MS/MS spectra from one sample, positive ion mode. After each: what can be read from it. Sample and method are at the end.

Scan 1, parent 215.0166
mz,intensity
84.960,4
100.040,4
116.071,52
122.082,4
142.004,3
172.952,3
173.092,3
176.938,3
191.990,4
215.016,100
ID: Likely inorganic or metal-containing ion. A better scan would help confirm this. (p = 0.78). Observed at 0.5 min.

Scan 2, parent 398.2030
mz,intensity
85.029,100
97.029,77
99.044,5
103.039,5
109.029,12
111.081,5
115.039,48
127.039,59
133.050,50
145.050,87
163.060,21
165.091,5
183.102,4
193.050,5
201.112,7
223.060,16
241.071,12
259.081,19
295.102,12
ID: [M+NH4]+ of C16H28O10; a weak lead is C=C(C)CCOC1OC(COC2OCC(O)C(O)C2O)C(O)C(O)C1O or something close to it. (p = 0.52). Observed at 1.8 min.
Ranked candidates for C16H28O10 [M+NH4]+: C=C(C)CCOC1OC(COC2OCC(O)C(O)C2O)C(O)C(O)C1O: 8%; C=C(C)CCOC1OC(COC2OC(CO)C(O)C2O)C(O)C(O)C1O: 5%; CCC=CCOC1OC(COC2OCC(O)C(O)C2O)C(O)C(O)C1O: 5%; something else: 82%

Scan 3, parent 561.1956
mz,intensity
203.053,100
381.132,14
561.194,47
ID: Losses from the precursor: C6H12O6 to 381.132. [M+Na]+ of C26H34O12; probably Tanegoside (Not validated), COc1cc(C2OCC(C(OC3OC(CO)C(O)C(O)C3O)c3ccc(O)c(OC)c3)C2CO)ccc1O or a near isomer. (p = 0.86). Observed at 1.9 min.
Ranked candidates for C26H34O12 [M+Na]+: Tanegoside (Not validated), COc1cc(C2OCC(C(OC3OC(CO)C(O)C(O)C3O)c3ccc(O)c(OC)c3)C2CO)ccc1O: 18%; something else: 82%

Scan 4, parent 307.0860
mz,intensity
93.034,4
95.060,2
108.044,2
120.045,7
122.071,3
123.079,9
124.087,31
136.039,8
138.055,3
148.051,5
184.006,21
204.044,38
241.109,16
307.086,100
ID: Likely Cc1cc(C)nc(NS(=O)(=O)c2ccc(NC=O)cc2)n1 (C13H14N4O3S, [M+H]+). (p = 0.73). Observed at 2.0 min.
Ranked candidates for C13H14N4O3S [M+H]+: Cc1cc(C)nc(NS(=O)(=O)c2ccc(NC=O)cc2)n1: 73%; something else: 27%

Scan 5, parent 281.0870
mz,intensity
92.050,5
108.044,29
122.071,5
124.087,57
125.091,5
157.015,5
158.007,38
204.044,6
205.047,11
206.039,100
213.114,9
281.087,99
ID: Fragments with one fitting formula: 124.087 C6H10N3+, 108.044 C6H6NO+. Formula: undetermined. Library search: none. Observed at 2.0 min.

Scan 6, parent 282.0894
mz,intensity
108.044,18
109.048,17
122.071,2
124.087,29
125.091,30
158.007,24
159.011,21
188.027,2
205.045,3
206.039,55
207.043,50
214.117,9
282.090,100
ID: Fragments with one fitting formula: 124.087 C6H10N3+, 108.044 C6H6NO+. Formula: undetermined. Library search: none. Observed at 2.0 min.

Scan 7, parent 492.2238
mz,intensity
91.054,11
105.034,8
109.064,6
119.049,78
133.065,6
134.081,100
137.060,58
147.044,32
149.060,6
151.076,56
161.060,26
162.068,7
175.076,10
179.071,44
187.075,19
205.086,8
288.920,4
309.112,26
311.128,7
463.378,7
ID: Fragments with one fitting formula: 134.081 C5H12NO3+, 91.054 C7H7+. Formula candidates: C25H34NO9+ (score 0.77, explains 89%). Top candidate: [M+NH4]+ of C25H30O9. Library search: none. Observed at 2.1 min.

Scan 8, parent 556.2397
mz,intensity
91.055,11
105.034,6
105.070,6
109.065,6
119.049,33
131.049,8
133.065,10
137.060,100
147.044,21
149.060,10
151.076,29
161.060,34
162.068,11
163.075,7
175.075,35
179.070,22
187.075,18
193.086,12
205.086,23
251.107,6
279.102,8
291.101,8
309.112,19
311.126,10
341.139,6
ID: [M+NH4]+ of C26H34O12; a weak lead is COc1cc(C(OC2OC(CO)C(O)C(O)C2O)C(CO)Oc2ccc(C=CCO)cc2OC)ccc1O or something close to it. (p = 0.53). Observed at 2.2 min.
Ranked candidates for C26H34O12 [M+NH4]+: Citrusin A, COc1cc(C=CCO)ccc1OC(CO)C(O)c1ccc(OC2OC(CO)C(O)C(O)C2O)c(OC)c1: 30%; COc1ccc(C(OC2OC(CO)C(O)C(O)C2O)C(CO)Oc2ccc(C=CCO)cc2OC)cc1O: 13%; COc1cc(C(OC2OC(CO)C(O)C(O)C2O)C(CO)Oc2ccc(C=CCO)cc2OC)ccc1O: 11%; COc1cc(C(O)C(CO)Oc2ccc(C=CCOC3OC(CO)C(O)C(O)C3O)cc2OC)ccc1O: 7%; COc1cc(C(O)C(COC2OC(CO)C(O)C(O)C2O)Oc2ccc(C=CCO)cc2OC)ccc1O: 7%; something else: 32%

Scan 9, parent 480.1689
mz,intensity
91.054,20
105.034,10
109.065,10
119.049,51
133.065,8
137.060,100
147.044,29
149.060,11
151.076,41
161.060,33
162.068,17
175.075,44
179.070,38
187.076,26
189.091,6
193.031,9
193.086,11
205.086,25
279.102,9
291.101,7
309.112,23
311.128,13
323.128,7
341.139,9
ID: Ion formula probably C23H30NO8S+. (p = 0.79). Observed at 2.2 min.

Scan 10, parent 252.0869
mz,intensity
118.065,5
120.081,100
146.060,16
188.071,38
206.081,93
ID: Losses from the precursor: CH2O2 to 206.081, CH2O2 + H2O to 188.071. Likely n-carboxyacetyl-d-phenylalanine, O=C(O)CC(=O)NC(Cc1ccccc1)C(=O)O (C12H13NO5, [M+H]+). (p = 0.75). Observed at 2.2 min.
Ranked candidates for C12H13NO5 [M+H]+: n-carboxyacetyl-d-phenylalanine, O=C(O)CC(=O)NC(Cc1ccccc1)C(=O)O: 75%; something else: 25%

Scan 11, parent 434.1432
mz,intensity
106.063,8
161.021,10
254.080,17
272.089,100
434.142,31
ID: Losses from the precursor: C6H10O5 to 272.089, C6H12O6 to 254.080. Formula candidates: C14H29NO12P+ (score 0.34, explains 79%); C19H25NNaO9+ (score 0.21, explains 79%). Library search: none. Observed at 2.2 min.

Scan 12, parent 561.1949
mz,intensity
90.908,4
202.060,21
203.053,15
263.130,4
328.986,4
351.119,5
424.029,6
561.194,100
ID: [M+Na]+ of C26H34O12; a weak lead is COc1cc(C(OC2OC(CO)C(O)C(O)C2O)C(CO)Oc2ccc(C=CCO)cc2OC)ccc1O or something close to it. (p = 0.52). Observed at 2.3 min.
Ranked candidates for C26H34O12 [M+Na]+: COc1cc(C(OC2OC(CO)C(O)C(O)C2O)C(CO)Oc2ccc(C=CCO)cc2OC)ccc1O: 8%; COc1ccc(C(OC2OC(CO)C(O)C(O)C2O)C(CO)Oc2ccc(C=CCO)cc2OC)cc1O: 7%; something else: 85%

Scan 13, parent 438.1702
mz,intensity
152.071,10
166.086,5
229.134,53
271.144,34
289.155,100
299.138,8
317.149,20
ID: Fragments with one fitting formula: 152.071 C8H10NO2+. Formula candidates: C20H28N3O6S+ (score 0.81, explains 97%). Top candidate: [M+H]+ of C20H27N3O6S. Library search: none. Observed at 2.4 min.

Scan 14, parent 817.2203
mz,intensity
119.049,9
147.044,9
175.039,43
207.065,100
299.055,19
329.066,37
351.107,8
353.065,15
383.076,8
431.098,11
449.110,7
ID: [M+H]+ of C38H40O20; a weak lead is 7-O-(6-sinapoylglucosyl)isoorientin, COc1cc(C=CC(=O)OCC2OC(Oc3cc4oc(-c5ccc(O)c(O)c5)cc(=O)c4c(O)c3C3OC(CO)C(O)C(O)C3O)C(O)C(O)C2O)cc(OC)c1O or something close to it. (p = 0.53). Observed at 2.4 min.
Ranked candidates for C38H40O20 [M+H]+: 7-O-(6-sinapoylglucosyl)isoorientin, COc1cc(C=CC(=O)OCC2OC(Oc3cc4oc(-c5ccc(O)c(O)c5)cc(=O)c4c(O)c3C3OC(CO)C(O)C(O)C3O)C(O)C(O)C2O)cc(OC)c1O: 27%; something else: 73%

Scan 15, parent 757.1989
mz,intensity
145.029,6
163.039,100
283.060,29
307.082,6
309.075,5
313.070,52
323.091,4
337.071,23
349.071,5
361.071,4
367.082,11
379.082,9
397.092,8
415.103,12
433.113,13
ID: [M+H]+ of C36H36O18; a weak lead is O=C(C=Cc1ccc(O)c(O)c1)OCC1OC(OC2C(c3c(O)cc4oc(-c5ccc(O)cc5)cc(=O)c4c3O)OC(CO)C(O)C2O)C(O)C(O)C1O or something close to it. (p = 0.53). Observed at 2.5 min.
Ranked candidates for C36H36O18 [M+H]+: O=C(C=Cc1ccc(O)c(O)c1)OCC1OC(OC2C(c3c(O)cc4oc(-c5ccc(O)cc5)cc(=O)c4c3O)OC(CO)C(O)C2O)C(O)C(O)C1O: 23%; Isovitexin 7-O-(6'''-caffeoyl)-glucopyranoside, O=C(C=Cc1ccc(O)c(O)c1)OCC1OC(Oc2cc3oc(-c4ccc(O)cc4)cc(=O)c3c(O)c2C2OC(CO)C(O)C(O)C2O)C(O)C(O)C1O: 8%; something else: 69%

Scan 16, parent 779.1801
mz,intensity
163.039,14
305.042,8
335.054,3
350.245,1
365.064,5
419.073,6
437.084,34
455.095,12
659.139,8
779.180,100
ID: [M+Na]+ of C36H36O18; a weak lead is Isovitexin 7-O-(6'''-caffeoyl)-glucopyranoside, O=C(C=Cc1ccc(O)c(O)c1)OCC1OC(Oc2cc3oc(-c4ccc(O)cc4)cc(=O)c3c(O)c2C2OC(CO)C(O)C(O)C2O)C(O)C(O)C1O or something close to it. (p = 0.53). Observed at 2.5 min.
Ranked candidates for C36H36O18 [M+Na]+: Isovitexin 7-O-(6'''-caffeoyl)-glucopyranoside, O=C(C=Cc1ccc(O)c(O)c1)OCC1OC(Oc2cc3oc(-c4ccc(O)cc4)cc(=O)c3c(O)c2C2OC(CO)C(O)C(O)C2O)C(O)C(O)C1O: 13%; O=C(C=Cc1ccc(O)c(O)c1)OCC1OC(OC2C(c3c(O)cc4oc(-c5ccc(O)cc5)cc(=O)c4c3O)OC(CO)C(O)C2O)C(O)C(O)C1O: 6%; something else: 81%

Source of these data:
Organism or sample type: Cucumis melo
Mass spectrometer: Q Exactive
Sample metadata: material: stem 1; treatment: Pseudomonas 1606
Dataset: bacterized plants
Accession: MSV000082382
